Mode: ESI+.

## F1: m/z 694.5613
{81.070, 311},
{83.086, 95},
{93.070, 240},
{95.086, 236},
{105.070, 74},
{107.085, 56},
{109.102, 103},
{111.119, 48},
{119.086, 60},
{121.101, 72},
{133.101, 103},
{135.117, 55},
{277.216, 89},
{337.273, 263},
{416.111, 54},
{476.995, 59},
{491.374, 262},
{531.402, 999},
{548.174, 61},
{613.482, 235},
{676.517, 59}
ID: Tentative composition C41H76NO7+. Another ion of the same compound would help confirm this. Estimated probability 0.57. Retention 7.5 min.
Annotated peaks: 613.482: C39H65O5+ (C2H11NO2 lost); 491.374: C30H51O5+; 337.273: C21H37O3+; 277.216: C18H29O2+; 135.117: C10H15+; 133.101: C10H13+; 121.101: C9H13+; 119.086: C9H11+; 109.102: C8H13+; 107.085: C8H11+; 105.070: C8H9+; 95.086: C7H11+; 93.070: C7H9+; 83.086: C6H11+; 81.070: C6H9+

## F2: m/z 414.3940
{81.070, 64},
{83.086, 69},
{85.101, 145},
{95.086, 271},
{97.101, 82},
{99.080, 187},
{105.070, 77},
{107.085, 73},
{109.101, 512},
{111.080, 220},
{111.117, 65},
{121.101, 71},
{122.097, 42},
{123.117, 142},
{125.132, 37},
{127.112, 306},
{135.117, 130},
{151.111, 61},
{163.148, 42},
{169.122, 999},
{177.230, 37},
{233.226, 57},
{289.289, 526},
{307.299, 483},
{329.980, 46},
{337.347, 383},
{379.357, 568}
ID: Likely formula C25H48O3 ([M+NH4]+, ion C25H52NO3+). Estimated probability 0.81. Retention 7.5 min.
Annotated peaks: 379.357: C25H47O2+ (H2O + NH3 lost); 337.347: C23H45O+ (C2H7NO2 lost); 169.122: C10H17O2+; 163.148: C12H19+; 151.111: C10H15O+; 135.117: C10H15+; 127.112: C8H15O+; 123.117: C9H15+; 121.101: C9H13+; 111.117: C8H15+; 111.080: C7H11O+; 109.101: C8H13+; 107.085: C8H11+; 105.070: C8H9+; 99.080: C6H11O+; 97.101: C7H13+; 95.086: C7H11+; 85.101: C6H13+; 83.086: C6H11+; 81.070: C6H9+

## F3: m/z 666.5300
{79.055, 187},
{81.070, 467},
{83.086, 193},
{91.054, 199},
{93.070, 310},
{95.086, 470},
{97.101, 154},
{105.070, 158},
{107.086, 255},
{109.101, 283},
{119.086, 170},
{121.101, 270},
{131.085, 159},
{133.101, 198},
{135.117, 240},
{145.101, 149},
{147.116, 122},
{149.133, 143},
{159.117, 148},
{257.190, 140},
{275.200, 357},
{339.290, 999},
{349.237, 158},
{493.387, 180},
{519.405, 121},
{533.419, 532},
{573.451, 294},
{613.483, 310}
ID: Tentative composition C39H72NO7+. Retention 7.6 min.
Annotated peaks: 613.483: C39H65O5+ (2 H2O + NH3 lost); 573.451: C36H61O5+ (C3H11NO2 lost); 533.419: C33H57O5+; 519.405: C32H55O5+; 493.387: C30H53O5+; 349.237: C21H33O4+; 339.290: C21H39O3+; 275.200: C18H27O2+; 257.190: C18H25O+; 159.117: C12H15+; 149.133: C11H17+; 147.116: C11H15+; 145.101: C11H13+; 135.117: C10H15+; 133.101: C10H13+; 131.085: C10H11+; 121.101: C9H13+; 119.086: C9H11+; 109.101: C8H13+; 107.086: C8H11+; 105.070: C8H9+; 97.101: C7H13+; 95.086: C7H11+; 93.070: C7H9+; 91.054: C7H7+; 83.086: C6H11+; 81.070: C6H9+; 79.055: C6H7+

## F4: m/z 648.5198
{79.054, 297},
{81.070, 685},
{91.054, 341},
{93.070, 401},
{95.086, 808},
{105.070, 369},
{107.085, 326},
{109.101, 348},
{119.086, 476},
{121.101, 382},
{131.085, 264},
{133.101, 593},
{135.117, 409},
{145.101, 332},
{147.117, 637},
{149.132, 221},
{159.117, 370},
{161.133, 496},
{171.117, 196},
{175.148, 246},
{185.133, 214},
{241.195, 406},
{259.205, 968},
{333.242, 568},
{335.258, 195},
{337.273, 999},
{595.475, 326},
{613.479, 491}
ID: Tentative composition C39H70NO6+. Retention 7.6 min.
Annotated peaks: 613.479: C39H65O5+ (H2O + NH3 lost); 337.273: C21H37O3+; 335.258: C21H35O3+; 333.242: C21H33O3+; 259.205: C18H27O+; 241.195: C18H25+; 185.133: C14H17+; 175.148: C13H19+; 171.117: C13H15+; 161.133: C12H17+; 159.117: C12H15+; 149.132: C11H17+; 147.117: C11H15+; 145.101: C11H13+; 135.117: C10H15+; 133.101: C10H13+; 131.085: C10H11+; 121.101: C9H13+; 119.086: C9H11+; 109.101: C8H13+; 107.085: C8H11+; 105.070: C8H9+; 95.086: C7H11+; 93.070: C7H9+; 91.054: C7H7+; 81.070: C6H9+; 79.054: C6H7+

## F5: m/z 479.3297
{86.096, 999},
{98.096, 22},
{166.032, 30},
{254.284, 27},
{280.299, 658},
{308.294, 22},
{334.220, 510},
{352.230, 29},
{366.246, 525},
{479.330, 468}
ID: Formula candidates: C27H47N2O3S+ 0.65. If right, neutral C27H46N2O3S, [M+H]+. Under C27H47N2O3S+: fragments: 366.246 C21H36NO2S+, 334.220 C20H32NOS+, 280.299 C19H38N+, 86.096 C5H12N+. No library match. Retention 7.6 min.

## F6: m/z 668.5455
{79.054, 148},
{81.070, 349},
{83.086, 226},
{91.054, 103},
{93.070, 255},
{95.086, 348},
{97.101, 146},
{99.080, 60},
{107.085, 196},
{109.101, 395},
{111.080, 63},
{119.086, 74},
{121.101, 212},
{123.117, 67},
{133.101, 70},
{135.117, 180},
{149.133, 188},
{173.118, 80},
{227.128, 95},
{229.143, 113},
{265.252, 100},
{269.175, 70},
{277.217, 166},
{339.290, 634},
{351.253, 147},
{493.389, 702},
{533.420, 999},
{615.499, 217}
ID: Tentative composition C39H74NO7+. Estimated probability 0.85. Retention 7.7 min.
Annotated peaks: 615.499: C39H67O5+ (2 H2O + NH3 lost); 493.389: C30H53O5+; 351.253: C21H35O4+; 339.290: C21H39O3+; 277.217: C18H29O2+; 269.175: C15H25O4+; 265.252: C18H33O+; 229.143: C12H21O4+; 227.128: C12H19O4+; 173.118: C9H17O3+; 149.133: C11H17+; 135.117: C10H15+; 133.101: C10H13+; 123.117: C9H15+; 121.101: C9H13+; 119.086: C9H11+; 111.080: C7H11O+; 109.101: C8H13+; 107.085: C8H11+; 99.080: C6H11O+; 97.101: C7H13+; 95.086: C7H11+; 93.070: C7H9+; 91.054: C7H7+; 83.086: C6H11+; 81.070: C6H9+; 79.054: C6H7+

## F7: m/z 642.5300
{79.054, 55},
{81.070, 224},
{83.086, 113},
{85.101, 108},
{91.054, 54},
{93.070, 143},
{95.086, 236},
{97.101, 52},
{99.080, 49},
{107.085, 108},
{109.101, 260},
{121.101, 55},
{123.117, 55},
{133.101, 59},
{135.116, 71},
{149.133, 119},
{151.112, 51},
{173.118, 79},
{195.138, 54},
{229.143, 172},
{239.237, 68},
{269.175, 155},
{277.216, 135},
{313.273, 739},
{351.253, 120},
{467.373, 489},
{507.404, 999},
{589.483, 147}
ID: Tentative composition C37H72NO7+. Estimated probability 0.77. Retention 7.7 min.
Annotated peaks: 589.483: C37H65O5+ (2 H2O + NH3 lost); 467.373: C28H51O5+; 351.253: C21H35O4+; 313.273: C19H37O3+; 277.216: C18H29O2+; 269.175: C15H25O4+; 239.237: C16H31O+; 229.143: C12H21O4+; 195.138: C12H19O2+; 173.118: C9H17O3+; 151.112: C10H15O+; 149.133: C11H17+; 135.116: C10H15+; 133.101: C10H13+; 123.117: C9H15+; 121.101: C9H13+; 109.101: C8H13+; 107.085: C8H11+; 99.080: C6H11O+; 97.101: C7H13+; 95.086: C7H11+; 93.070: C7H9+; 91.054: C7H7+; 85.101: C6H13+; 83.086: C6H11+; 81.070: C6H9+; 79.054: C6H7+

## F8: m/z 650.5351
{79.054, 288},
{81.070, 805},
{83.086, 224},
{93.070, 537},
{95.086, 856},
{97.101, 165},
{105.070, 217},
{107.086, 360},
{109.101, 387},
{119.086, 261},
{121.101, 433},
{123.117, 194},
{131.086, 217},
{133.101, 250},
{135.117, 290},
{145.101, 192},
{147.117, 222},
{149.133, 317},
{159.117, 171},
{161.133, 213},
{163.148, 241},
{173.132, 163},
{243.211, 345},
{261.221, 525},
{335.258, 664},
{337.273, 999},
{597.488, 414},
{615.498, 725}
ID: Tentative composition C39H72NO6+. Retention 7.7 min.
Annotated peaks: 615.498: C39H67O5+ (H2O + NH3 lost); 597.488: C39H65O4+ (2 H2O + NH3 lost); 337.273: C21H37O3+; 335.258: C21H35O3+; 261.221: C18H29O+; 243.211: C18H27+; 173.132: C13H17+; 163.148: C12H19+; 161.133: C12H17+; 159.117: C12H15+; 149.133: C11H17+; 147.117: C11H15+; 145.101: C11H13+; 135.117: C10H15+; 133.101: C10H13+; 131.086: C10H11+; 123.117: C9H15+; 121.101: C9H13+; 119.086: C9H11+; 109.101: C8H13+; 107.086: C8H11+; 105.070: C8H9+; 97.101: C7H13+; 95.086: C7H11+; 93.070: C7H9+; 83.086: C6H11+; 81.070: C6H9+; 79.054: C6H7+

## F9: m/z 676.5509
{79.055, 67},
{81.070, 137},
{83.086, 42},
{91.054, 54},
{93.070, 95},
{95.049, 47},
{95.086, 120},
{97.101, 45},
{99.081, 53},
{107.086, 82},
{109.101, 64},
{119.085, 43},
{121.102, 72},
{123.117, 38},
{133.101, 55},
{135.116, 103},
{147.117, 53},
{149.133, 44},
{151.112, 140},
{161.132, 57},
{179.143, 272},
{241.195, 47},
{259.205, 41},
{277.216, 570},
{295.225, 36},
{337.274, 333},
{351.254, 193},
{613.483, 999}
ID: Tentative composition C41H74NO6+. Retention 7.7 min.
Annotated peaks: 613.483: C39H65O5+ (C2H9NO lost); 351.254: C21H35O4+; 337.274: C21H37O3+; 277.216: C18H29O2+; 259.205: C18H27O+; 241.195: C18H25+; 179.143: C12H19O+; 161.132: C12H17+; 151.112: C10H15O+; 149.133: C11H17+; 147.117: C11H15+; 135.116: C10H15+; 133.101: C10H13+; 121.102: C9H13+; 119.085: C9H11+; 109.101: C8H13+; 107.086: C8H11+; 99.081: C6H11O+; 97.101: C7H13+; 95.086: C7H11+; 95.049: C6H7O+; 93.070: C7H9+; 91.054: C7H7+; 83.086: C6H11+; 81.070: C6H9+; 79.055: C6H7+

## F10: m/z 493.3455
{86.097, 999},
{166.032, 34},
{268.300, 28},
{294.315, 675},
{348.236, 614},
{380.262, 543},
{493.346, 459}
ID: By mass alone: 86.097 C5H12N+. Formula candidates: C28H49N2O3S+ 0.32. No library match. Retention 7.8 min.

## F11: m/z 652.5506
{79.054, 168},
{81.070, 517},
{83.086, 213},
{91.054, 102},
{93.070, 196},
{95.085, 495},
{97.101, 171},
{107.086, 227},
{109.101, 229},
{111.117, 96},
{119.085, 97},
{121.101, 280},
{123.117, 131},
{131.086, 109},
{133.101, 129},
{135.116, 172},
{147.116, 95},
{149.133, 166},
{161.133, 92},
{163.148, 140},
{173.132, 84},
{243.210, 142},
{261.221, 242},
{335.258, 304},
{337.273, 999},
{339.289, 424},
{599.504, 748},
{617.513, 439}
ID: Tentative composition C39H74NO6+. Retention 7.8 min.
Annotated peaks: 617.513: C39H69O5+ (H2O + NH3 lost); 599.504: C39H67O4+ (2 H2O + NH3 lost); 339.289: C21H39O3+; 337.273: C21H37O3+; 335.258: C21H35O3+; 261.221: C18H29O+; 243.210: C18H27+; 173.132: C13H17+; 163.148: C12H19+; 161.133: C12H17+; 149.133: C11H17+; 147.116: C11H15+; 135.116: C10H15+; 133.101: C10H13+; 131.086: C10H11+; 123.117: C9H15+; 121.101: C9H13+; 119.085: C9H11+; 111.117: C8H15+; 109.101: C8H13+; 107.086: C8H11+; 97.101: C7H13+; 95.085: C7H11+; 93.070: C7H9+; 91.054: C7H7+; 83.086: C6H11+; 81.070: C6H9+; 79.054: C6H7+

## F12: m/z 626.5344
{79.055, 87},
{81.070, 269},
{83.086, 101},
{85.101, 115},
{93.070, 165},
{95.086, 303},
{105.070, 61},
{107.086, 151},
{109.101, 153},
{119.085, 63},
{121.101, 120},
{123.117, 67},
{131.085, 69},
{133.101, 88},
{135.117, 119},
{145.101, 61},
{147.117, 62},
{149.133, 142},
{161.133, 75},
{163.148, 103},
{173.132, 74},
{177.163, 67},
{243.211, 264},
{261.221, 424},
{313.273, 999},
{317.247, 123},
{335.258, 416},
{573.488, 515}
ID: Tentative composition C37H72NO6+. Retention 7.9 min.
Annotated peaks: 573.488: C37H65O4+ (2 H2O + NH3 lost); 335.258: C21H35O3+; 317.247: C21H33O2+; 313.273: C19H37O3+; 261.221: C18H29O+; 243.211: C18H27+; 177.163: C13H21+; 173.132: C13H17+; 163.148: C12H19+; 161.133: C12H17+; 149.133: C11H17+; 147.117: C11H15+; 145.101: C11H13+; 135.117: C10H15+; 133.101: C10H13+; 131.085: C10H11+; 123.117: C9H15+; 121.101: C9H13+; 119.085: C9H11+; 109.101: C8H13+; 107.086: C8H11+; 105.070: C8H9+; 95.086: C7H11+; 93.070: C7H9+; 85.101: C6H13+; 83.086: C6H11+; 81.070: C6H9+; 79.055: C6H7+

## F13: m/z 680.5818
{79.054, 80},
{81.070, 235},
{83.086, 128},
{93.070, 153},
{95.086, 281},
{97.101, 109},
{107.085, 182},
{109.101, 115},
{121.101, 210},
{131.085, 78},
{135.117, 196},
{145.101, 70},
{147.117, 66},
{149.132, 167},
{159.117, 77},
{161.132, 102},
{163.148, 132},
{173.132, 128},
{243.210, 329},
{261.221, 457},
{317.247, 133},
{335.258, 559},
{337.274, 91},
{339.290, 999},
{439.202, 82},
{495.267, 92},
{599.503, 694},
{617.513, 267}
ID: Tentative composition C41H78NO6+. Retention 7.9 min.
Annotated peaks: 617.513: C39H69O5+ (C2H9NO lost); 599.503: C39H67O4+ (C2H11NO2 lost); 339.290: C21H39O3+; 337.274: C21H37O3+; 335.258: C21H35O3+; 317.247: C21H33O2+; 261.221: C18H29O+; 243.210: C18H27+; 173.132: C13H17+; 163.148: C12H19+; 161.132: C12H17+; 159.117: C12H15+; 149.132: C11H17+; 147.117: C11H15+; 145.101: C11H13+; 135.117: C10H15+; 131.085: C10H11+; 121.101: C9H13+; 109.101: C8H13+; 107.085: C8H11+; 97.101: C7H13+; 95.086: C7H11+; 93.070: C7H9+; 83.086: C6H11+; 81.070: C6H9+; 79.054: C6H7+

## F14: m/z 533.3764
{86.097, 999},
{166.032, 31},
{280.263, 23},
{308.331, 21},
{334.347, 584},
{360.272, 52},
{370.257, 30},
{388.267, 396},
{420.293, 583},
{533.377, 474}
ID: By mass alone: 86.097 C5H12N+. Formula candidates: C31H53N2O3S+ 0.28. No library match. Retention 8.0 min.

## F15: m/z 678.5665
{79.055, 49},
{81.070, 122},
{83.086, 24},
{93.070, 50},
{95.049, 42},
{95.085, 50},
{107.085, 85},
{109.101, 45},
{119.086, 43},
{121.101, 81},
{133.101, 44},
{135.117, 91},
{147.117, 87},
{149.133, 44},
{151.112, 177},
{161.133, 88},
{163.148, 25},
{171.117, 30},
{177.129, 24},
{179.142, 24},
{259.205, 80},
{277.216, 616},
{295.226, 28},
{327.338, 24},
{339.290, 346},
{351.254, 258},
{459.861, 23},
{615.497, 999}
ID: Likely formula C41H72O6 ([M+NH4]+, ion C41H76NO6+). Likely class: Glycerolipids. Estimated probability 0.96. Retention 8.0 min.
Annotated peaks: 615.497: C39H67O5+ (C2H9NO lost); 351.254: C21H35O4+; 339.290: C21H39O3+; 277.216: C18H29O2+; 259.205: C18H27O+; 161.133: C12H17+; 151.112: C10H15O+; 149.133: C11H17+; 147.117: C11H15+; 135.117: C10H15+; 133.101: C10H13+; 121.101: C9H13+; 119.086: C9H11+; 109.101: C8H13+; 107.085: C8H11+; 95.085: C7H11+; 95.049: C6H7O+; 93.070: C7H9+; 81.070: C6H9+; 79.055: C6H7+

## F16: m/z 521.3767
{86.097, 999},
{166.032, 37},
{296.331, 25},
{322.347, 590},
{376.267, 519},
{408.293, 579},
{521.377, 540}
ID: By mass alone: 86.097 C5H12N+. Formula candidates: C30H53N2O3S+ 0.31. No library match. Retention 8.1 min.

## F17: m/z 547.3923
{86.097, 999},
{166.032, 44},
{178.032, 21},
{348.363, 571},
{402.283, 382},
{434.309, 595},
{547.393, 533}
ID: By mass alone: 86.097 C5H12N+. Formula candidates: C32H55N2O3S+ 0.23. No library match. Retention 8.2 min.

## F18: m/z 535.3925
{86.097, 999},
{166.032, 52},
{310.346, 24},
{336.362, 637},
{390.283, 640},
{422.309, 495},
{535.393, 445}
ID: By mass alone: 86.097 C5H12N+. Formula candidates: C31H55N2O3S+ 0.30. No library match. Retention 8.3 min.

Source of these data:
Species: Homo sapiens
Mass spectrometer: Q Exactive
Clinical group: no disease reported
Material: tooth powder
Extract: methanol-water (1:1)
Method: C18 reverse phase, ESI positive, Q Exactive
Study: phase2 1000 teeth
Tags: Teeth, Stains
Repository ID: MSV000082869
